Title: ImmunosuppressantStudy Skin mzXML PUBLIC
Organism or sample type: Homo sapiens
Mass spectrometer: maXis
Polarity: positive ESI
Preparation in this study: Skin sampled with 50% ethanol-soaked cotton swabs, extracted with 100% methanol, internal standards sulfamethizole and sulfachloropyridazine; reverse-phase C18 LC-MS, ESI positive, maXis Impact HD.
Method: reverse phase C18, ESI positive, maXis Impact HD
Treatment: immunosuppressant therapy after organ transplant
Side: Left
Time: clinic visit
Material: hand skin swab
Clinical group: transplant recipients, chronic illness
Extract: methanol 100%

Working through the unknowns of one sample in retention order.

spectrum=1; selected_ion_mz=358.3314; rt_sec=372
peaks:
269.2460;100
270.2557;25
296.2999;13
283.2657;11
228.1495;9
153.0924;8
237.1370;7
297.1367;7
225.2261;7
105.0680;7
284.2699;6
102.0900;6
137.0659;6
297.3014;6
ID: The ion is C21H44NO3+. This scan alone may not settle the call. Confidence 0.92.
Peak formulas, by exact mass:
269.2460 C17H33O2+ (loss of C4H11NO)

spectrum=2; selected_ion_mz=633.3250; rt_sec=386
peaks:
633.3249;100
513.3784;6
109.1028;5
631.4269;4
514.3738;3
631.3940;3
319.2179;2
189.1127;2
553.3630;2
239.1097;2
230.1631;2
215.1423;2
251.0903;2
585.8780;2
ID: Not annotated.

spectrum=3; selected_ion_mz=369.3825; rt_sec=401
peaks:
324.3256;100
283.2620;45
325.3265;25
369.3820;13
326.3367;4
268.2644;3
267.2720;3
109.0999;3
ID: [M+H]+ of C23H48N2O; a weak lead is Stearamidopropyl dimethylamine, CCCCCCCCCCCCCCCCCC(=O)NCCCN(C)C or something close to it. This scan alone may not settle the call. Confidence 0.61.
Peak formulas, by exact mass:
369.3820 C23H49N2O+ precursor
324.3256 C21H42NO+ (loss of C2H7N)
Candidates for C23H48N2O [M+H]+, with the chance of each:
Stearamidopropyl dimethylamine, CCCCCCCCCCCCCCCCCC(=O)NCCCN(C)C (61%)
N-[3-(dimethylamino)propyl]-16-methylheptadecanamide, CC(C)CCCCCCCCCCCCCCC(=O)NCCCN(C)C (5%)
not listed (34%)

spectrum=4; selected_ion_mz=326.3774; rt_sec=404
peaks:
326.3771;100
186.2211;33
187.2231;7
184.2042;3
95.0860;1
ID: [M]+ of C22H48N; a weak lead is Didecyl-dimethylammonium, CCCCCCCCCC[N+](C)(C)CCCCCCCCCC or something close to it. Class: Organonitrogen compounds. This scan alone may not settle the call. Confidence 0.58.
Peak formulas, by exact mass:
326.3771 C22H48N+ precursor
186.2211 C12H28N+
Candidates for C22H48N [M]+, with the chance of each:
Didecyl-dimethylammonium, CCCCCCCCCC[N+](C)(C)CCCCCCCCCC (58%)
decyl-dimethyl-(8-methylnonyl)azanium, CCCCCCCCCC[N+](C)(C)CCCCCCCC(C)C (4%)
not listed (38%)

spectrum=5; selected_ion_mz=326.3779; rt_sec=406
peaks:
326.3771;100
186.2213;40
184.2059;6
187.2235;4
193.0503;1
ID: [M]+ of C22H48N; a weak lead is Didecyl-dimethylammonium, CCCCCCCCCC[N+](C)(C)CCCCCCCCCC or something close to it. This scan alone may not settle the call. Confidence 0.53.
Peak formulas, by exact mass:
326.3771 C22H48N+ precursor
186.2213 C12H28N+
184.2059 C12H26N+
Candidates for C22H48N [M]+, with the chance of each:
Didecyl-dimethylammonium, CCCCCCCCCC[N+](C)(C)CCCCCCCCCC (53%)
decyl-dimethyl-(8-methylnonyl)azanium, CCCCCCCCCC[N+](C)(C)CCCCCCCC(C)C (4%)
not listed (43%)

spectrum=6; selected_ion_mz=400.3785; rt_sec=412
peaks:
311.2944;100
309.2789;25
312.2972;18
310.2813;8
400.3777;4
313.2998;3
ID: Best ion formula, uncertain: C24H50NO3+. This scan alone may not settle the call. Confidence 0.70.
Peak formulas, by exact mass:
400.3777 C24H50NO3+ precursor
311.2944 C20H39O2+ (loss of C4H11NO)

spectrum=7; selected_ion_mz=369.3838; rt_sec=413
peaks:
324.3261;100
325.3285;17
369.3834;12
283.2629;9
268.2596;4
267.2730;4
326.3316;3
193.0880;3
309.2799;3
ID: [M+H]+ of C23H48N2O; probably Stearamidopropyl dimethylamine, CCCCCCCCCCCCCCCCCC(=O)NCCCN(C)C or a near isomer. Confidence 0.76.
Peak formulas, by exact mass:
369.3834 C23H49N2O+ precursor
324.3261 C21H42NO+ (loss of C2H7N)
Candidates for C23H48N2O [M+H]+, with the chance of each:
Stearamidopropyl dimethylamine, CCCCCCCCCCCCCCCCCC(=O)NCCCN(C)C (76%)
not listed (24%)

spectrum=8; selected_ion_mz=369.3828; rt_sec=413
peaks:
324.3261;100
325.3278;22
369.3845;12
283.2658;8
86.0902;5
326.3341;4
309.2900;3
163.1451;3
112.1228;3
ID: [M+H]+ of C23H48N2O; probably Stearamidopropyl dimethylamine, CCCCCCCCCCCCCCCCCC(=O)NCCCN(C)C or a near isomer. Class: Fatty Acyls. This scan alone may not settle the call. Confidence 0.76.
Peak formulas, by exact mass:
369.3845 C23H49N2O+ precursor
324.3261 C21H42NO+ (loss of C2H7N)
Candidates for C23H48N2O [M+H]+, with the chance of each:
Stearamidopropyl dimethylamine, CCCCCCCCCCCCCCCCCC(=O)NCCCN(C)C (76%)
not listed (24%)

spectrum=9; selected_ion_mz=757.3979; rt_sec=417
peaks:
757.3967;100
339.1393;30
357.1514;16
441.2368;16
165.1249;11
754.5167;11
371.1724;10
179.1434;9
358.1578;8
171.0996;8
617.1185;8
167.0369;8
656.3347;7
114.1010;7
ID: Unknown.

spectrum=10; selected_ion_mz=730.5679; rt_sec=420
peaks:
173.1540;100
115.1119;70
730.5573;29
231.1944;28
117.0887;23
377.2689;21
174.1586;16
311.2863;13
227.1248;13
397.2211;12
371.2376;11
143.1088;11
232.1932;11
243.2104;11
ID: Best ion formula, uncertain: C37H80NO12+. Confidence 0.78.
Peak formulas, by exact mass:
397.2211 C21H33O7+
377.2689 C23H37O4+
243.2104 C18H27+
231.1944 C13H27O3+
173.1540 C10H21O2+
115.1119 C7H15O+
Candidates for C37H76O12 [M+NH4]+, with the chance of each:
CCCCOCC(C)OCC(C)OCC(C)OCC(C)OCC(C)OCC(C)OCC(C)OCC(C)OCC(C)OCC(C)OCC(C)O (15%)
not listed (85%)

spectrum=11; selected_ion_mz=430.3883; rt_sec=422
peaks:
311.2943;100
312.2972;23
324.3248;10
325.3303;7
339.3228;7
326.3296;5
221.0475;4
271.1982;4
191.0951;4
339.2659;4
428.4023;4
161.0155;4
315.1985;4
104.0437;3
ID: Best ion formula, uncertain: C25H52NO4+. This scan alone may not settle the call. Confidence 0.75.
Peak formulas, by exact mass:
324.3248 C21H42NO+
311.2943 C20H39O2+

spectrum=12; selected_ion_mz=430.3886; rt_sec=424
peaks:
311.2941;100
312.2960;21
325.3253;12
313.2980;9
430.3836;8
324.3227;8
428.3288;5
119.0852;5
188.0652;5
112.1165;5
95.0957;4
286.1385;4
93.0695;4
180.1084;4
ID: Best ion formula, uncertain: C25H52NO4+. This scan alone may not settle the call. Confidence 0.75.
Peak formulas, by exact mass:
311.2941 C20H39O2+
119.0852 C9H11+

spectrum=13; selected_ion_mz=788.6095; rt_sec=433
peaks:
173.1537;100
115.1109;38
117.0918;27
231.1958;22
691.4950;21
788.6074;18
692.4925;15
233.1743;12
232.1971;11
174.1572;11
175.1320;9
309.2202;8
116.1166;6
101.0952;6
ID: Best ion formula, uncertain: C40H86NO13+. This scan alone may not settle the call. Confidence 0.78.
Peak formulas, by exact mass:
788.6074 C40H86NO13+ precursor
309.2202 C22H29O+
233.1743 C12H25O4+
231.1958 C13H27O3+
175.1320 C9H19O3+
173.1537 C10H21O2+
117.0918 C6H13O2+
115.1109 C7H15O+
101.0952 C6H13O+
Candidates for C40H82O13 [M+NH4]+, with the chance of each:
CCCCOCC(C)OCC(C)OCC(C)OCC(C)OCC(C)OCC(C)OCC(C)OCC(C)OCC(C)OCC(C)OCC(C)OCC(C)O (11%)
not listed (89%)

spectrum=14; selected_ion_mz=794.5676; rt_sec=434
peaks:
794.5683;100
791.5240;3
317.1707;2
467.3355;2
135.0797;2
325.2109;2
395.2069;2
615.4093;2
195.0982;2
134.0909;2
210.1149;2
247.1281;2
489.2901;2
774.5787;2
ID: Best ion formula, uncertain: C45H81NO8P+. This scan alone may not settle the call.

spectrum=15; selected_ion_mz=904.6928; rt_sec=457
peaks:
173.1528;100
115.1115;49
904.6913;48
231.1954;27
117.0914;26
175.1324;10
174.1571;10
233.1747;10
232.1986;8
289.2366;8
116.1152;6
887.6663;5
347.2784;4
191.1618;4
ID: Best ion formula, uncertain: C46H98NO15+. Confidence 0.66.
Peak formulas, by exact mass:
904.6913 C46H98NO15+ precursor
887.6663 C46H95O15+ (loss of NH3)
347.2784 C19H39O5+
289.2366 C16H33O4+
233.1747 C12H25O4+
231.1954 C13H27O3+
175.1324 C9H19O3+
173.1528 C10H21O2+
117.0914 C6H13O2+
115.1115 C7H15O+
Candidates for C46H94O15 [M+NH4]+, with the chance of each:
CCCCOCC(C)OCC(C)OCC(C)OCC(C)OCC(C)OCC(C)OCC(C)OCC(C)OCC(C)OCC(C)OCC(C)OCC(C)OCC(C)OCC(C)O (43%)
CCCCOC(C)COC(C)COC(C)COC(C)COC(C)COC(C)COC(C)COC(C)COC(C)COC(C)COC(C)COC(C)COC(C)COC(C)CO (9%)
not listed (48%)

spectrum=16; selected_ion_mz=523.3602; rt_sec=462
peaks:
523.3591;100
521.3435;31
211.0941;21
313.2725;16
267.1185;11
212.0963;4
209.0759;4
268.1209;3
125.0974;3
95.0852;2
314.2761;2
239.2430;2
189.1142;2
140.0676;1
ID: The ion is C28H52NaO7+.

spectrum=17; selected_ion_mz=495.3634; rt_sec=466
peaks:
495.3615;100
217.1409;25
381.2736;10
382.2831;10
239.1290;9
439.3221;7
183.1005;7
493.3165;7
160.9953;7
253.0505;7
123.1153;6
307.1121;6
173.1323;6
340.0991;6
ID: Fragments with one fitting formula: 173.1323 C13H17+.

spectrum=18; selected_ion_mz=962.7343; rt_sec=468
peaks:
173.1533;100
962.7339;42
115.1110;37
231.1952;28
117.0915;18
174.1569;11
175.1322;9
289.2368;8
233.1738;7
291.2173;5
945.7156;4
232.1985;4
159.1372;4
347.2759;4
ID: Best ion formula, uncertain: C49H104NO16+. Confidence 0.50.
Peak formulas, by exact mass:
962.7339 C49H104NO16+ precursor
291.2173 C15H31O5+
289.2368 C16H33O4+
233.1738 C12H25O4+
231.1952 C13H27O3+
175.1322 C9H19O3+
173.1533 C10H21O2+
117.0915 C6H13O2+
115.1110 C7H15O+
Candidates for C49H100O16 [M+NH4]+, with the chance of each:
CCCCOCC(C)OCC(C)OCC(C)OCC(C)OCC(C)OCC(C)OCC(C)OCC(C)OCC(C)OCC(C)OCC(C)OCC(C)OCC(C)OCC(C)OCC(C)O (in silico) (13%)
not listed (87%)

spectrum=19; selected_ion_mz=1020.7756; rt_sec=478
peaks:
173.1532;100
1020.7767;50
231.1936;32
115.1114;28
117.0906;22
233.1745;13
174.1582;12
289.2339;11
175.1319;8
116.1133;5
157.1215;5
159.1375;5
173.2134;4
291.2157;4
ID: Best ion formula, uncertain: C52H110NO17+. Confidence 0.64.
Peak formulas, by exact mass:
1020.7767 C52H110NO17+ precursor
291.2157 C15H31O5+
233.1745 C12H25O4+
175.1319 C9H19O3+
173.1532 C10H21O2+
159.1375 C9H19O2+
157.1215 C9H17O2+
117.0906 C6H13O2+
115.1114 C7H15O+
Candidates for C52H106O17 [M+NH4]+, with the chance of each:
CCCCOCC(C)OCC(C)OCC(C)OCC(C)OCC(C)OCC(C)OCC(C)OCC(C)OCC(C)OCC(C)OCC(C)OCC(C)OCC(C)OCC(C)OCC(C)OCC(C)O (48%)
not listed (52%)

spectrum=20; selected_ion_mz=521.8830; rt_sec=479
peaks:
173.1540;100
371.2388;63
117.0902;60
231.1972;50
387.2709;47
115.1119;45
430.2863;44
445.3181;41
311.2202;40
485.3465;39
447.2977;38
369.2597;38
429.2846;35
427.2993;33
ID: Not annotated.

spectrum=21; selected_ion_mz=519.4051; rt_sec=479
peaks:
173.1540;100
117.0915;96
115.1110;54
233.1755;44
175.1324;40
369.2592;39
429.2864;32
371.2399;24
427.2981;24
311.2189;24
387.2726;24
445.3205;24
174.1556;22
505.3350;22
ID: Best ion formula, uncertain: C32H55O5+. This scan alone may not settle the call.

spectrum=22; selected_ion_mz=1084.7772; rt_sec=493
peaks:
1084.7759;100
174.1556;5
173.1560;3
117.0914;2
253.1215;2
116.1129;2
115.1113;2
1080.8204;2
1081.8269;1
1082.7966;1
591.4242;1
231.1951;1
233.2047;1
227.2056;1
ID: Fragments with one fitting formula: 117.0914 C6H13O2+.

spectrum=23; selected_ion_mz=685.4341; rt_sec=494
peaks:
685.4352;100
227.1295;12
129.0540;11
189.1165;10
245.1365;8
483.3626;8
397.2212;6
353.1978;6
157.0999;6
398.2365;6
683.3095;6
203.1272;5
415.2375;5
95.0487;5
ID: Best ion formula, uncertain: C42H63NaO4P+. Another ion of the same compound would help confirm this.

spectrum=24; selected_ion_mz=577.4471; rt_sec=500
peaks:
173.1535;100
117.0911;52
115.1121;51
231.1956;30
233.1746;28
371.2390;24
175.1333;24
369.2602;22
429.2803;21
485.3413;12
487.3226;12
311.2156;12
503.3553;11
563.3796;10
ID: Best ion formula, uncertain: C35H61O6+. This scan alone may not settle the call. Confidence 0.83.
Peak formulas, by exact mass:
233.1746 C12H25O4+
231.1956 C13H27O3+
175.1333 C9H19O3+
173.1535 C10H21O2+
117.0911 C6H13O2+
115.1121 C7H15O+

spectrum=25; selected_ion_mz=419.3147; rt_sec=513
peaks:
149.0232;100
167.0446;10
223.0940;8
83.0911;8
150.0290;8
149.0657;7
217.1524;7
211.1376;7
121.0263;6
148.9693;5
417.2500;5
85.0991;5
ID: Ion C26H43O4+, likely [M+H]+ of C26H42O4; structure open. Class: Benzene and substituted derivatives. Confidence 0.81.
Peak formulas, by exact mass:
149.0232 C8H5O3+

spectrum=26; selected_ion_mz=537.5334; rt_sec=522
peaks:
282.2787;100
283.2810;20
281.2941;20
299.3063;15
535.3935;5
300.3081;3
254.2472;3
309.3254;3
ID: [M+H]+ of C34H68N2O2; a weak lead is N-[2-(hexadecanoylamino)ethyl]hexadecanamide, CCCCCCCCCCCCCCCC(=O)NCCNC(=O)CCCCCCCCCCCCCCC or something close to it. Class: Fatty Acyls. Confidence 0.68.
Peak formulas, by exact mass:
299.3063 C18H39N2O+
282.2787 C18H36NO+
281.2941 C18H37N2+
Candidates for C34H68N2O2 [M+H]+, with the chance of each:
N-[2-(hexadecanoylamino)ethyl]hexadecanamide, CCCCCCCCCCCCCCCC(=O)NCCNC(=O)CCCCCCCCCCCCCCC (68%)
not listed (32%)

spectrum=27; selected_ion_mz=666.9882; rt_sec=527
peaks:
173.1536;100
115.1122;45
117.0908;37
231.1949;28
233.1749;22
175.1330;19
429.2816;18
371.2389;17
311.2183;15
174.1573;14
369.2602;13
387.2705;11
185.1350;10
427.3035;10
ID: Fragments with one fitting formula: 115.1122 C7H15O+.

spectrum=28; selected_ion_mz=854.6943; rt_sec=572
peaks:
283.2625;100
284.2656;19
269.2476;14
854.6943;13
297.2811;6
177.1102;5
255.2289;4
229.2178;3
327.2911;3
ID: Ion C46H96NO12+, likely [M+NH4]+ of C46H92O12; structure open. This scan alone may not settle the call. Confidence 0.83.
Peak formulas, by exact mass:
854.6943 C46H96NO12+ precursor
283.2625 C18H35O2+
269.2476 C17H33O2+
Candidates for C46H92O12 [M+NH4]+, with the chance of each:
CCCCCCCCCCCCCC(=O)OCCOCCOCCOCCOCCOCCOCCOCCOCCOCCOCCCCCCCCCCCC (in silico) (12%)
CCCCCCCCCCCCCCOCCOCCOCCOCCOCCOCCOCCOCCOCCOCCOC(=O)CCCCCCCCCCC (in silico) (5%)
not listed (83%)
